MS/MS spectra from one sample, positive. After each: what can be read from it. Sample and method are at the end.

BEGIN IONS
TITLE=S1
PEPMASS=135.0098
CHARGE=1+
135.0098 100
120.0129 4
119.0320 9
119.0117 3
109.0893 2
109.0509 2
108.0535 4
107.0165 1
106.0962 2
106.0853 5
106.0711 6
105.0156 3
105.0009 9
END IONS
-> Unknown. Elutes at 825 s. CE 8.

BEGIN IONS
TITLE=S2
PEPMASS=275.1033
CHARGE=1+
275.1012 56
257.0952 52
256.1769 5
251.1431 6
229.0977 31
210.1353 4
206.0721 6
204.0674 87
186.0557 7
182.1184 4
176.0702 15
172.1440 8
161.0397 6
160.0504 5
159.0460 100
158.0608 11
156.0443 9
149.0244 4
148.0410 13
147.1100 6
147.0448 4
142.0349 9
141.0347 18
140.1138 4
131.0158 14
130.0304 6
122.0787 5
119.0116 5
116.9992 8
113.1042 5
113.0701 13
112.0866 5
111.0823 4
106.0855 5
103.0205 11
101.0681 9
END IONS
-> Precursor loses CH2O2 to 229.0977. By mass alone: 113.0701 C5H9N2O+, 106.0855 C4H12NO2+. Elutes at 825 s. CE 20.

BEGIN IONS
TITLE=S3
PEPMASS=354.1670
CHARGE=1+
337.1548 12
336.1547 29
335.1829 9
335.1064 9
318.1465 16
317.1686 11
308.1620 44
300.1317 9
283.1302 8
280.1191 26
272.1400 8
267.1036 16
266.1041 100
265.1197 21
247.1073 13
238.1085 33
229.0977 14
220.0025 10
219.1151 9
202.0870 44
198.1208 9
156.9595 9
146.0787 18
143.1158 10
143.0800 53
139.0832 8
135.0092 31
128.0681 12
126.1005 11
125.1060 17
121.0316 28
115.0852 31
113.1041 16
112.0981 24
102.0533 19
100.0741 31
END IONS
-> Precursor loses 2 H2O to 318.1465, CH2O2 to 308.1620. By mass alone: 143.0800 C6H11N2O2+, 125.1060 C7H13N2+, 115.0852 C5H11N2O+. Elutes at 825 s. CE 26.

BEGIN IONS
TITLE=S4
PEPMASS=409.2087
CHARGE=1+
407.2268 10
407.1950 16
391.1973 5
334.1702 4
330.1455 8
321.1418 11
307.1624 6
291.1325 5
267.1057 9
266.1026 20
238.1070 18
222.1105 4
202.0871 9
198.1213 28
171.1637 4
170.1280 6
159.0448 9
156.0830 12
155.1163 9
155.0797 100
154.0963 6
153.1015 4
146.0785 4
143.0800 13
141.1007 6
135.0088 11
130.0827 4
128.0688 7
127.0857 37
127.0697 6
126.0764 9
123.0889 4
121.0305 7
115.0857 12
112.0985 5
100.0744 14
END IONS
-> By mass alone: 155.1163 C8H15N2O+, 155.0797 C7H11N2O2+, 154.0963 C7H12N3O+, 143.0800 C6H11N2O2+, 141.1007 C7H13N2O+, 127.0857 C6H11N2O+, 115.0857 C5H11N2O+, 100.0744 C5H10NO+. Elutes at 826 s. CE 30.

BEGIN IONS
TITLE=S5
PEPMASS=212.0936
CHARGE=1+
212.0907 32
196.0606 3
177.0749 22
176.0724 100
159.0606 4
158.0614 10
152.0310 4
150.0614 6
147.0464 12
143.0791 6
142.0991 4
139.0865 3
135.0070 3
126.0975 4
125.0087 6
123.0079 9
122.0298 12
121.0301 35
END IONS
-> Precursor loses 2 H2O to 176.0724, 3 H2O to 158.0614, C3H9NO2 to 121.0301. Elutes at 828 s. CE 14.5.

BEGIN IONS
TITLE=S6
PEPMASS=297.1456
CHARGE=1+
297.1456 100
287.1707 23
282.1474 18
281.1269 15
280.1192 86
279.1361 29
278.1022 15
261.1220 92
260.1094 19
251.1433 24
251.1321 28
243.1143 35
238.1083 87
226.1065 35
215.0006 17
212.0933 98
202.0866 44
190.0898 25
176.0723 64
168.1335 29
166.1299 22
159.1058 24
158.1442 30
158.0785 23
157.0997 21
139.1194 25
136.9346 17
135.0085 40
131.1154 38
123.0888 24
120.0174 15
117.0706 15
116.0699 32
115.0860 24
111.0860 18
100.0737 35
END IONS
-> Precursor loses NH3 to 280.1192, H2O to 279.1361, 3 H2O to 243.1143. By mass alone: 157.0997 C12H13+, 116.0699 C5H10NO2+, 115.0860 C5H11N2O+. Elutes at 828 s. CE 21.

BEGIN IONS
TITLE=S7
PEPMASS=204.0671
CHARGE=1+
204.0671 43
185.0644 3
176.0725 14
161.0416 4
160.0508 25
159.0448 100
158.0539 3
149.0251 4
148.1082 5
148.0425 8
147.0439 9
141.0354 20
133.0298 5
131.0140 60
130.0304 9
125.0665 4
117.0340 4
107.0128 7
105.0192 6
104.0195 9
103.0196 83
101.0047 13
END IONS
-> Precursor loses CO to 176.0725, CH3NO to 159.0448. Elutes at 828 s. CE 14.

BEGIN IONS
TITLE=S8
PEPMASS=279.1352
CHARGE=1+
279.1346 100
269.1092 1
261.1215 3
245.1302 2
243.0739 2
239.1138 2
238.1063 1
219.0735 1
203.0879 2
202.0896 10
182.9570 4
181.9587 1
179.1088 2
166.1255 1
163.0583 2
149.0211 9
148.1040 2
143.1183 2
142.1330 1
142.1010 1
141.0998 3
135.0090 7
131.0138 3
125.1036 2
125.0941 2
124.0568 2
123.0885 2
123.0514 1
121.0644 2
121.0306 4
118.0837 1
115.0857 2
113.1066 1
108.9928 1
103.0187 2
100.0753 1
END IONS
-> By mass alone: 115.0857 C5H11N2O+, 113.1066 C6H13N2+. Elutes at 829 s. CE 20.

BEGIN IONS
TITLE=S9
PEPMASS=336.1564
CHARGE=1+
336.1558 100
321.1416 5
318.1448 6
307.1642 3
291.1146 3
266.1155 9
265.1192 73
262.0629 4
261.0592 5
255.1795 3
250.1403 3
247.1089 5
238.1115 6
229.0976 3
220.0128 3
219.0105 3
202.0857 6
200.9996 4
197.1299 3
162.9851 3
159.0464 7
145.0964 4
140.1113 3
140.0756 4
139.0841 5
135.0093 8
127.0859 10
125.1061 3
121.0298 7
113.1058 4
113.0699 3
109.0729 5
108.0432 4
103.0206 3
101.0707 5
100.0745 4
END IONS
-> Formula candidates: C13H26N3O5S+ (score 0.79, explains 58%). Top candidate: [M+H]+ of C13H25N3O5S. Under C13H26N3O5S+: fragments: 318.1448 C13H24N3O4S+, 266.1155 C9H20N3O4S+, 265.1192 C10H21N2O4S+, 247.1089 C10H19N2O3S+, 159.0464 C7H11O2S+, 145.0964 C6H13N2O2+, 135.0093 C4H7O3S+, 127.0859 C6H11N2O+, 125.1061 C7H13N2+, 113.1058 C6H13N2+, 108.0432 C6H6NO+, 101.0707 C4H9N2O+, 100.0745 C5H10NO+. Elutes at 829 s. CE 24.

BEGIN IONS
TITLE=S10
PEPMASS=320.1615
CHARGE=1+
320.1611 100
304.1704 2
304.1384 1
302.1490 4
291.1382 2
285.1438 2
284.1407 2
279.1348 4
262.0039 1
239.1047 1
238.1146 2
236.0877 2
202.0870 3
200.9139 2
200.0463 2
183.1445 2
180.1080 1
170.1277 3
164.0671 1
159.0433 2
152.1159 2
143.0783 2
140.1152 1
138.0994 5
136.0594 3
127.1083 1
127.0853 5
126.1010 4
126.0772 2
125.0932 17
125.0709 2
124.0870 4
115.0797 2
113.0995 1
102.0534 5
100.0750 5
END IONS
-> By mass alone: 170.1277 C8H16N3O+, 127.0853 C6H11N2O+, 100.0750 C5H10NO+. Elutes at 829 s. CE 23.

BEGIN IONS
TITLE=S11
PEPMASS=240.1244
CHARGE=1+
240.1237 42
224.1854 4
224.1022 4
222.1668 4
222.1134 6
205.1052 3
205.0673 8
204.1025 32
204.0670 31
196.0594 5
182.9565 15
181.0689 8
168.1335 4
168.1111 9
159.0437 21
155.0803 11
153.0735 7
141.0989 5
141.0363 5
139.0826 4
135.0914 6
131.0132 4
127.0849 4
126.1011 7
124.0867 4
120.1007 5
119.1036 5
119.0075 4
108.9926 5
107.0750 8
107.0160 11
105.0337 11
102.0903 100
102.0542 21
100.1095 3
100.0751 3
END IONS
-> Precursor loses 2 H2O to 204.1025. By mass alone: 126.1011 C6H12N3+, 120.1007 C5H14NO2+, 102.0903 C5H12NO+. Elutes at 829 s. CE 17.

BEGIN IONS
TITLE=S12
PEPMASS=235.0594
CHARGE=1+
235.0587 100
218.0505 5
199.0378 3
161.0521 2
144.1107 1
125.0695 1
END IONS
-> Precursor loses 2 H2O to 199.0378. By mass alone: 125.0695 C6H9N2O+. Elutes at 831 s. CE 16.

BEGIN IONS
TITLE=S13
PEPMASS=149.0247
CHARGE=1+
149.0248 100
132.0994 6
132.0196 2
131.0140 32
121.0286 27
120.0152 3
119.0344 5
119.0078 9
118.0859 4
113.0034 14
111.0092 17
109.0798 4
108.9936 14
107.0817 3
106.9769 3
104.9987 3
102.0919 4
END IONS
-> Precursor loses H2O to 131.0140, 2 H2O to 113.0034. Elutes at 832 s. CE 9.

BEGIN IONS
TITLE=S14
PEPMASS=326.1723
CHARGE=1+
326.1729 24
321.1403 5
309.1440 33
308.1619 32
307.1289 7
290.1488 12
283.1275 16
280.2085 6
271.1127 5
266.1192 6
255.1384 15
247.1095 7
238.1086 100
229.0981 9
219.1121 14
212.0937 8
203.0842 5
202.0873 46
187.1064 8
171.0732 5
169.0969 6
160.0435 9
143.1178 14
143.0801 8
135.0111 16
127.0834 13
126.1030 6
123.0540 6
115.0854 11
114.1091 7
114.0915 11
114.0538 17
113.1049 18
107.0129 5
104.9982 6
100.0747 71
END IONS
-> Precursor loses H2O to 308.1619. By mass alone: 123.0540 C6H7N2O+, 115.0854 C5H11N2O+, 114.0538 C5H8NO2+, 100.0747 C5H10NO+. Elutes at 832 s. CE 24.

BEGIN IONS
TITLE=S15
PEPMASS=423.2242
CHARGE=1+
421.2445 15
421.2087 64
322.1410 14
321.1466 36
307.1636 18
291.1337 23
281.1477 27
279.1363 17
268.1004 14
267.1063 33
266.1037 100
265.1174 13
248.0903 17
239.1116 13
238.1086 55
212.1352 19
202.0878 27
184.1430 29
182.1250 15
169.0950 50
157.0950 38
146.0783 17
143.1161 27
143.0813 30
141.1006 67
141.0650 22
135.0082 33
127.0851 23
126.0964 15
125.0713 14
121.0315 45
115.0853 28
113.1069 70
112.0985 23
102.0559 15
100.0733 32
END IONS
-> By mass alone: 141.0650 C6H9N2O2+, 127.0851 C6H11N2O+, 115.0853 C5H11N2O+. Elutes at 832 s. CE 31.

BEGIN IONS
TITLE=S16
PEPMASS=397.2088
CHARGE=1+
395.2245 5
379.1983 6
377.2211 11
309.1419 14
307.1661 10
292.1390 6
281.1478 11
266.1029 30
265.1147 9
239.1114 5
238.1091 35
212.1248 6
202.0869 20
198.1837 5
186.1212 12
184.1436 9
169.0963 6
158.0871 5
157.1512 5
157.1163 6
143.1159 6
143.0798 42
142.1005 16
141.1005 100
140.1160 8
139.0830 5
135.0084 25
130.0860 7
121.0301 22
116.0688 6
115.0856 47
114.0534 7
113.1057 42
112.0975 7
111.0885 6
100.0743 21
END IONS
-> By mass alone: 143.0798 C6H11N2O2+, 115.0856 C5H11N2O+. Elutes at 832 s. CE 29.

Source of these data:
Organism: Homo sapiens
Instrument: Agilent 6550 QTOF
This injection: method: HILIC positive mode; material: follicular fluid; fertility status: Control; sample source: Follicular fluid
Title: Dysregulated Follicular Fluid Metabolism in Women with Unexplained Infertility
